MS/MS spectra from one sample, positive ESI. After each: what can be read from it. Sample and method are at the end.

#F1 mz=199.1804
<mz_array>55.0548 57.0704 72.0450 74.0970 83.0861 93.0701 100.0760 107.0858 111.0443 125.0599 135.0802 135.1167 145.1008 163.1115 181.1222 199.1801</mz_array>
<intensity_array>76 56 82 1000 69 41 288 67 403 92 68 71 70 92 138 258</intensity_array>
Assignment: C11H23N2O+; most likely C11H22N2O as [M+H]+. No structure assigned. Class: Organic carbonic acids and derivatives. tR 227 s.
Peak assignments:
- 199.1801 precursor
- 135.1167 C10H15+ loss of CH8N2O
- 107.0858 C8H11+ loss of C3H12N2O
- 100.0760 C5H10NO+ loss of C6H13N
- 93.0701 C7H9+
- 83.0861 C6H11+
- 74.0970 C4H12N+
- 72.0450 C3H6NO+
- 57.0704 C4H9+
- 55.0548 C4H7+
Chance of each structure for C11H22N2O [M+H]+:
- 3-cyclohexyl-1,1-diethylurea, CCN(CC)C(=O)NC1CCCCC1, p=0.20
- none of these, p=0.80

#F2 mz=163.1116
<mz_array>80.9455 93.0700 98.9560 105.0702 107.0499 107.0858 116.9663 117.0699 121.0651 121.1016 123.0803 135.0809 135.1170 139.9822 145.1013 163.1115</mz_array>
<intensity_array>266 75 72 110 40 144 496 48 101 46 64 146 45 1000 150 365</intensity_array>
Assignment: Best ion formula, uncertain: C11H15O+. Much of the strong signal is not assigned to this ion. tR 227 s.

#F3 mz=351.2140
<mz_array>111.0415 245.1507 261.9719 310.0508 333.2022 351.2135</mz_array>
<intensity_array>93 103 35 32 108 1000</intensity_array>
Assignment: Best ion formula, uncertain: C18H32NaO5+. This ion alone may not settle the call. tR 228 s.
Peak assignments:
- 351.2135 precursor
- 245.1507 C14H22NaO2+
- 111.0415 C4H8NaO2+

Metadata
Mass spectrometer: Q Exactive HF
Run type: medium control
Data set: Tuebingen Natural Product discover Class
